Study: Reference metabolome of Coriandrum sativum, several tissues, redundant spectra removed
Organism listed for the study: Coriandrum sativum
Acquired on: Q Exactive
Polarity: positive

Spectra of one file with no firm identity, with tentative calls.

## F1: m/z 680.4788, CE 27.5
+++ 50-100%: m/z 57.0707 [C4H9+]	327.0775 [C18H16O4P+]	383.1400 [C22H24O4P+]	439.2029 [C26H32O4P+]	495.2654 [C30H40O4P+]	607.3904 [C38H56O4P+ loss of C4H11N]	663.4523 [C42H64O4P+ loss of NH3]
++ 15-50%: m/z 67.0550 [C5H7+]	81.0705 [C6H9+]	137.0596	277.1795	551.3272 [C34H48O4P+]	613.4456
+ 0-15%: m/z 55.0549 [C4H7+]	91.0546 [C7H7+]	93.0703 [C7H9+]	95.0860 [C7H11+]	109.1014 [C8H13+]	111.0442	147.1168 [C11H15+]	251.0471 [C12H12O4P+]	295.1898	337.2732	351.2158	383.2416	491.3717	608.3958	645.4683
Call: Ion formula probably C42H67NO4P+. Likely class: Organic phosphoric acids and derivatives.
Chance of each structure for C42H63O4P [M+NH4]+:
  Tris(2,4-di-tert-butylphenyl)phosphate, CC(C)(C)c1ccc(OP(=O)(Oc2ccc(C(C)(C)C)cc2C(C)(C)C)Oc2ccc(C(C)(C)C)cc2C(C)(C)C)c(C(C)(C)C)c1: 19%
  tris[4-(2,4,4-trimethylpentan-2-yl)phenyl] phosphate, CC(C)(C)CC(C)(C)c1ccc(OP(=O)(Oc2ccc(C(C)(C)CC(C)(C)C)cc2)Oc2ccc(C(C)(C)CC(C)(C)C)cc2)cc1: 4%
  tris(3,5-ditert-butylphenyl) phosphate, CC(C)(C)c1cc(OP(=O)(Oc2cc(C(C)(C)C)cc(C(C)(C)C)c2)Oc2cc(C(C)(C)C)cc(C(C)(C)C)c2)cc(C(C)(C)C)c1: 3%
  not listed: 74%

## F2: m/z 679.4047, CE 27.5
+++ 50-100%: m/z 67.0549 [C5H7+]	81.0341 [C5H5O+]	81.0705 [C6H9+]	89.0602	91.0547 [C7H7+]	93.0704 [C7H9+]	95.0860 [C7H11+]	119.0857 [C9H11+]	133.0859	137.0960 [C9H13O+]
++ 15-50%: m/z 57.0706 [C4H9+]	69.0343 [C4H5O+]	71.0863 [C5H11+]	79.0549 [C6H7+]	87.0445 [C4H7O2+]	105.0703 [C8H9+]	107.0859 [C8H11+]	109.1015 [C8H13+]	121.0649 [C8H9O+]	121.1013 [C9H13+]	145.1012 [C11H13+]	165.0913 [C10H13O2+]	177.1126	239.1275 [C13H19O4+]	257.1380 [C13H21O5+]	335.2576 [C21H35O3+]	517.3514 [C31H49O6+]	661.3912
Call: Ion formula probably C37H59O11+.

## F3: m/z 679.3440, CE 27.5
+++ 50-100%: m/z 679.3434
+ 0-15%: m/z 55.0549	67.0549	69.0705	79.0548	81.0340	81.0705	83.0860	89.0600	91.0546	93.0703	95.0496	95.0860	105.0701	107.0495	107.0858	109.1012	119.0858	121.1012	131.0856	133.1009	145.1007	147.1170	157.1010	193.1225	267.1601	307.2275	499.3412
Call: Fragments with one fitting formula: 157.1010 C12H13+, 147.1170 C11H15+, 145.1007 C11H13+, 133.1009 C10H13+, 131.0856 C10H11+, 121.1012 C9H13+, 119.0858 C9H11+, 109.1012 C8H13+, 107.0858 C8H11+, 107.0495 C7H7O+, 105.0701 C8H9+, 95.0860 C7H11+, 95.0496 C6H7O+, 93.0703 C7H9+, 91.0546 C7H7+, 89.0600 C4H9O2+, 83.0860 C6H11+, 81.0705 C6H9+, 81.0340 C5H5O+, 79.0548 C6H7+, 69.0705 C5H9+, 67.0549 C5H7+, 55.0549 C4H7+. Tentative formulas, best first: C32H56O13P+ (score 0.22, explains 100%); C37H52NaO10+ (score 0.10, explains 100%).

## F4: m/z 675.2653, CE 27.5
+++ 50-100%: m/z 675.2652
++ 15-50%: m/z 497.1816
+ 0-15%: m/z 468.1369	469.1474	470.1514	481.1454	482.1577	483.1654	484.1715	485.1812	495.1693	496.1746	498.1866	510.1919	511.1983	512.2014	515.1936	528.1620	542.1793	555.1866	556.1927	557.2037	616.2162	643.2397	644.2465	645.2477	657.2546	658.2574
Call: Losses from the precursor: H2O to 657.2546, CH4O to 643.2397. Tentative formulas, best first: C35H39N4O10+ (score 0.30, explains 100%).

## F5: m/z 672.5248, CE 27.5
+++ 50-100%: m/z 89.0602 [C4H9O2+]	133.0859 [C6H13O3+]
++ 15-50%: m/z 57.0707 [C4H9+]	71.0862 [C5H11+]	85.1017 [C6H13+]	177.1121 [C8H17O4+]
+ 0-15%: m/z 69.0706 [C5H9+]	73.0655 [C4H9O+]	83.0861 [C6H11+]	87.0446 [C4H7O2+]	97.1016 [C7H13+]	99.1173	107.0707 [C4H11O3+]	117.0912 [C6H13O2+]	130.0863	221.1379 [C10H21O5+]	285.2786 [C18H37O2+]	329.3046 [C20H41O3+]	459.2796 [C20H43O11+]	655.4974 [C34H71O11+ loss of NH3]	672.5245 [C34H74NO11+ (precursor)]
Call: Tentatively CCCCCCCCCCCCCCOCCOCCOCCOCCOCCOCCOCCOCCOCCOCCO or a related isomer (C34H70O11, [M+NH4]+). Likely class: Organooxygen compounds.
Chance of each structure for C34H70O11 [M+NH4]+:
  CCCCCCCCCCCCCCOCCOCCOCCOCCOCCOCCOCCOCCOCCOCCO: 58%
  not listed: 42%

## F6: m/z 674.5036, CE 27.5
+++ 50-100%: m/z 89.0602 [C4H9O2+]	133.0858 [C6H13O3+]
++ 15-50%: m/z 57.0707 [C4H9+]	71.0862 [C5H11+]	85.1017 [C6H13+]	177.1120 [C8H17O4+]
+ 0-15%: m/z 73.0654 [C4H9O+]	87.0445 [C4H7O2+]	97.1016 [C7H13+]	99.1173	107.0705 [C4H11O3+]	117.0911 [C6H13O2+]	130.0862	131.0703	155.1793 [C11H23+]	199.2057 [C13H27O+]	221.1380 [C10H21O5+]	243.2316 [C15H31O2+]	283.1752	287.2578 [C17H35O3+]	503.3058	657.4766 [C33H69O12+ loss of NH3]	674.5062 [C33H72NO12+ (precursor)]
Call: Tentatively CCCCCCCCCCCOCCOCCOCCOCCOCCOCCOCCOCCOCCOCCOCCO or a related isomer (C33H68O12, [M+NH4]+). Likely class: Organooxygen compounds.
Chance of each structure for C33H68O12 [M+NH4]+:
  CCCCCCCCCCCOCCOCCOCCOCCOCCOCCOCCOCCOCCOCCOCCO: 64%
  not listed: 36%

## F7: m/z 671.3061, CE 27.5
+++ 50-100%: m/z 671.3058 [C37H43N4O8+ (precursor)]
+ 0-15%: m/z 367.1919	437.2364 [C30H31NO2+•]	438.2047	453.2281	460.2268 [C32H30NO2+]	469.2590	474.2422	476.2204	477.2283	479.2096 [C29H27N4O3+]	497.2518 [C27H35N3O6+•]	502.2363	503.2113 [C33H29NO4+•]	512.2764 [C28H38N3O6+]	525.2473	533.2615 [C26H37N4O8+]	538.2592 [C34H36NO5+]	540.2712 [C29H38N3O7+]	545.2559	551.2617 [C30H37N3O7+•]	561.2498	563.2635 [C33H39O8+]	579.2599 [C34H35N4O5+ loss of C3H8O3]	589.2444 [C35H33N4O5+ loss of C2H10O3]	611.2499 [C34H35N4O7+ loss of C3H8O]	627.2791	639.2787
Call: C37H43N4O8+; most likely C37H42N4O8 as [M+H]+. No structure assigned. Likely class: Tetrapyrroles and derivatives.
Chance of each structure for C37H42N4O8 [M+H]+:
  CCC1c2cc3[nH]c(c(C(=O)C(=O)OC)c4nc(cc5[nH]c(cc(n2)C1C)c(C(C)=O)c5C)C(C)C4CCC(=O)OC)c(C(=O)OC)c3C: 10%
  not listed: 90%

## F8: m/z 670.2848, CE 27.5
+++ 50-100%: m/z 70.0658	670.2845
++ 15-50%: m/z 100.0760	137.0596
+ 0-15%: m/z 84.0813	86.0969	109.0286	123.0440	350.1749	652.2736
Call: Tentative formulas, best first: C35H44NO12+ (score 0.61, explains 100%); C28H49NO15P+ (score 0.34, explains 100%). The first would be C35H43NO12 as [M+H]+. Assuming C35H44NO12+: fragment formulas: 652.2736 C35H42NO11+, 137.0596 C8H9O2+, 123.0440 C7H7O2+, 109.0286 C6H5O2+, 100.0760 C5H10NO+, 84.0813 C5H10N+, 70.0658 C4H8N+.

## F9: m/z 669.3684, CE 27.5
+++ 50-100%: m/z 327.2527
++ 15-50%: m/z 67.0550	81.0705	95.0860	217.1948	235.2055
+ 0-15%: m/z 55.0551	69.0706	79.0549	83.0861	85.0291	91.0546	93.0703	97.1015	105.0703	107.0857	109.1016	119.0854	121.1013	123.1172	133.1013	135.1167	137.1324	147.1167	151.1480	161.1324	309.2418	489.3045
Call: Tentative formulas, best first: C31H57O15+ (score 0.75, explains 97%). The first would be C31H56O15 as [M+H]+. Assuming C31H57O15+: assigned ions: 489.3045 C25H45O9+, 327.2527 C19H35O4+, 309.2418 C19H33O3+, 235.2055 C16H27O+, 217.1948 C16H25+, 161.1324 C12H17+, 151.1480 C11H19+, 147.1167 C11H15+, 137.1324 C10H17+, 135.1167 C10H15+, 133.1013 C10H13+, 123.1172 C9H15+, 121.1013 C9H13+, 119.0854 C9H11+, 109.1016 C8H13+, 107.0857 C8H11+, 105.0703 C8H9+, 97.1015 C7H13+, 95.0860 C7H11+, 93.0703 C7H9+, 91.0546 C7H7+, 85.0291 C4H5O2+, 83.0861 C6H11+, 81.0705 C6H9+, 79.0549 C6H7+, 69.0706 C5H9+, 67.0550 C5H7+, 55.0551 C4H7+.

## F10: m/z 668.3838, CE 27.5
+++ 50-100%: m/z 217.1947 [C16H25+]	235.2052 [C16H27O+]
++ 15-50%: m/z 61.0292 [C2H5O2+]	67.0549 [C5H7+]	81.0704 [C6H9+]	85.0289 [C4H5O2+]	91.0394 [C3H7O3+]	95.0859 [C7H11+]	109.1013 [C8H13+]	163.0599 [C6H11O5+]	309.2417 [C19H33O3+]
+ 0-15%: m/z 57.0706 [C4H9+]	69.0705 [C5H9+]	73.0290 [C3H5O2+]	79.0547 [C6H7+]	91.0546 [C7H7+]	93.0702 [C7H9+]	97.0287 [C5H5O2+]	119.0856 [C9H11+]	121.1012 [C9H13+]	123.1168 [C9H15+]	133.1010 [C10H13+]	135.1167 [C10H15+]	137.1322 [C10H17+]	145.0493 [C6H9O4+]	151.1480 [C11H19+]	161.1322 [C12H17+]	327.2525 [C19H35O4+]
Call: Ion formula probably C31H58NO14+.

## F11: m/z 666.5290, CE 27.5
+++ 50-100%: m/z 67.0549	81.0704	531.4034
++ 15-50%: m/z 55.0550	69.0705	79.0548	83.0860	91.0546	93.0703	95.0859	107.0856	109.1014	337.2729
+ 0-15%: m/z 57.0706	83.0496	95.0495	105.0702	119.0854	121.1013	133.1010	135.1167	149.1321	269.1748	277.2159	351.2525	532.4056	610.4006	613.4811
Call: Tentative formulas, best first: C39H72NO7+ (score 0.81, explains 82%). Assuming C39H72NO7+: fragments: 613.4811 C39H65O5+, 351.2525 C21H35O4+, 337.2729 C21H37O3+, 277.2159 C18H29O2+, 269.1748 C15H25O4+, 149.1321 C11H17+, 135.1167 C10H15+, 133.1010 C10H13+, 121.1013 C9H13+, 119.0854 C9H11+, 109.1014 C8H13+, 107.0856 C8H11+, 105.0702 C8H9+, 95.0859 C7H11+, 95.0495 C6H7O+, 93.0703 C7H9+, 91.0546 C7H7+, 83.0860 C6H11+, 83.0496 C5H7O+, 81.0704 C6H9+, 79.0548 C6H7+, 69.0705 C5H9+, 67.0549 C5H7+, 57.0706 C4H9+, 55.0550 C4H7+.

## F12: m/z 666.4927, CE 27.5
+++ 50-100%: m/z 67.0549 [C5H7+]	79.0548 [C6H7+]	81.0704 [C6H9+]	91.0546 [C7H7+]	93.0703 [C7H9+]	307.2263 [C19H31O3+]	501.3564	541.3883
++ 15-50%: m/z 55.0550 [C4H7+]	57.0342 [C3H5O+]	69.0706 [C5H9+]	71.0499 [C4H7O+]	83.0861 [C6H11+]	95.0859 [C7H11+]	105.0701 [C8H9+]	107.0859 [C8H11+]	109.1012 [C8H13+]	117.0703 [C9H9+]	119.0857 [C9H11+]	121.1011 [C9H13+]	131.0854 [C10H11+]	133.1009 [C10H13+]	135.1164 [C10H15+]	145.1013 [C11H13+]	147.1164 [C11H15+]	229.1433 [C12H21O4+]	275.2000 [C18H27O2+]	581.4182
Call: C38H68NO8+; most likely C38H64O8 as [M+NH4]+. No structure assigned.

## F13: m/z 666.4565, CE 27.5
+++ 50-100%: m/z 67.0550 [C5H7+]	79.0549 [C6H7+]	81.0341 [C5H5O+]	81.0705 [C6H9+]	91.0547 [C7H7+]	93.0703 [C7H9+]	95.0860 [C7H11+]	97.0652 [C6H9O+]	105.0702 [C8H9+]	107.0859 [C8H11+]	119.0857 [C9H11+]	121.1013 [C9H13+]	131.0855 [C10H11+]	369.2419	387.2524 [C24H35O4+]	405.2632 [C24H37O5+]
++ 15-50%: m/z 55.0551 [C4H7+]	69.0342 [C4H5O+]	69.0706 [C5H9+]	85.0290 [C4H5O2+]	109.1014 [C8H13+]	117.0701 [C9H9+]	133.1011 [C10H13+]	135.1169 [C10H15+]	145.1011 [C11H13+]	147.1167 [C11H15+]	159.1168 [C12H15+]	173.1325 [C13H17+]
Call: C37H64NO9+; most likely C37H60O9 as [M+NH4]+. No structure assigned.

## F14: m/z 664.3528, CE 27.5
+++ 50-100%: m/z 95.0860 [C7H11+]	257.1382 [C13H21O5+]	467.2635 [C25H39O8+]
++ 15-50%: m/z 67.0549 [C5H7+]	81.0705 [C6H9+]	91.0547 [C7H7+]	93.0704 [C7H9+]	109.1014 [C8H13+]	119.0857 [C9H11+]	137.0960 [C9H13O+]	147.1167 [C11H15+]	239.1274 [C13H19O4+]	267.1589 [C15H23O4+]	285.1693 [C15H25O5+]	449.2524
+ 0-15%: m/z 55.0550 [C4H7+]	57.0344 [C3H5O+]	69.0341 [C4H5O+]	69.0707 [C5H9+]	79.0548 [C6H7+]	105.0701 [C8H9+]	107.0856 [C8H11+]	121.1012 [C9H13+]	123.1169 [C9H15+]	155.1062 [C9H15O2+]	165.0908 [C10H13O2+]	165.1273 [C11H17O+]	468.2681
Call: A weak lead: MGDG 22:4;O4, C31H50O14, [M+NH4]+.

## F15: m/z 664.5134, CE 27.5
+++ 50-100%: m/z 67.0549 [C5H7+]	79.0548 [C6H7+]	81.0704 [C6H9+]	91.0546 [C7H7+]	93.0703 [C7H9+]	95.0859 [C7H11+]	337.2731 [C21H37O3+]
++ 15-50%: m/z 55.0550 [C4H7+]	57.0343 [C3H5O+]	57.0707 [C4H9+]	69.0705 [C5H9+]	83.0860 [C6H11+]	105.0701 [C8H9+]	107.0857 [C8H11+]	109.1013 [C8H13+]	117.0698 [C9H9+]	119.0857 [C9H11+]	121.1012 [C9H13+]	131.0854 [C10H11+]	133.1010 [C10H13+]	145.1010 [C11H13+]	147.1168 [C11H15+]	159.1167 [C12H15+]	227.1273 [C12H19O4+]	257.1896 [C18H25O+]	275.2002 [C18H27O2+]	349.2363	611.4654 [C39H63O5+ loss of 2 H2O + NH3]
Call: Ion formula probably C39H70NO7+.

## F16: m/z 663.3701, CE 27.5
+++ 50-100%: m/z 663.3700 [C34H56NaO11+ (precursor)]
+ 0-15%: m/z 55.0550 [C4H7+]	57.0342 [C3H5O+]	61.0292 [C2H5O2+]	67.0549 [C5H7+]	69.0342 [C4H5O+]	73.0291 [C3H5O2+]	79.0548 [C6H7+]	81.0340 [C5H5O+]	81.0704 [C6H9+]	85.0289 [C4H5O2+]	91.0394 [C3H7O3+]	91.0546 [C7H7+]	93.0702 [C7H9+]	95.0859 [C7H11+]	97.0287 [C5H5O2+]	101.0234 [C4H5O3+]	105.0702 [C8H9+]	107.0860 [C8H11+]	109.1014 [C8H13+]	119.0855 [C9H11+]	121.1012 [C9H13+]	127.0387 [C6H7O3+]	131.0855 [C10H11+]	133.1011 [C10H13+]	243.0837 [C9H16NaO6+]	413.1773 [C18H30NaO9+]	491.2609 [C25H40NaO8+]
Call: Ion formula probably C34H56NaO11+.

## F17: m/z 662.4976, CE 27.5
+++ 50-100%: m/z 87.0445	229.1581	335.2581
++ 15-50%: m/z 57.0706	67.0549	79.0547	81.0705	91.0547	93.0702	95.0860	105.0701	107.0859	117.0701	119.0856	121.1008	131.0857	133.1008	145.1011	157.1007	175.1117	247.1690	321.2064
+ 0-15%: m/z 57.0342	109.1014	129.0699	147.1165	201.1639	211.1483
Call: Tentative formulas, best first: C39H68NO7+ (score 0.84, explains 100%). Assuming C39H68NO7+: fragment formulas: 335.2581 C21H35O3+, 321.2064 C19H29O4+, 247.1690 C16H23O2+, 229.1581 C16H21O+, 211.1483 C16H19+, 201.1639 C15H21+, 175.1117 C12H15O+, 157.1007 C12H13+, 147.1165 C11H15+, 145.1011 C11H13+, 133.1008 C10H13+, 131.0857 C10H11+, 129.0699 C10H9+, 121.1008 C9H13+, 119.0856 C9H11+, 117.0701 C9H9+, 109.1014 C8H13+, 107.0859 C8H11+, 105.0701 C8H9+, 95.0860 C7H11+, 93.0702 C7H9+, 91.0547 C7H7+, 87.0445 C4H7O2+, 81.0705 C6H9+, 79.0547 C6H7+, 67.0549 C5H7+, 57.0706 C4H9+, 57.0342 C3H5O+.

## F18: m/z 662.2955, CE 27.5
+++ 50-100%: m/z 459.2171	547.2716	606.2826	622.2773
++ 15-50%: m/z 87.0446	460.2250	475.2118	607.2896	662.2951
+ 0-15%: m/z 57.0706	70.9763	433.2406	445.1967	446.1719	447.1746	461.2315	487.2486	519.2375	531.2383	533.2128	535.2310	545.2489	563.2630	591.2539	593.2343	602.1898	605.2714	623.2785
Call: Losses from the precursor: C8H13NO5 to 459.2171. Fragments with one fitting formula: 87.0446 C4H7O2+, 57.0706 C4H9+. Tentative formulas, best first: C37H44NO10+ (score 0.42, explains 78%).

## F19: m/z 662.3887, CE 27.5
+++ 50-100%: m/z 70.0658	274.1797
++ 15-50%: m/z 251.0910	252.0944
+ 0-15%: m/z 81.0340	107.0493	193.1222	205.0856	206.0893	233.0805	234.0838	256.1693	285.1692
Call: Fragments with one fitting formula: 107.0493 C7H7O+, 81.0340 C5H5O+, 70.0658 C4H8N+.
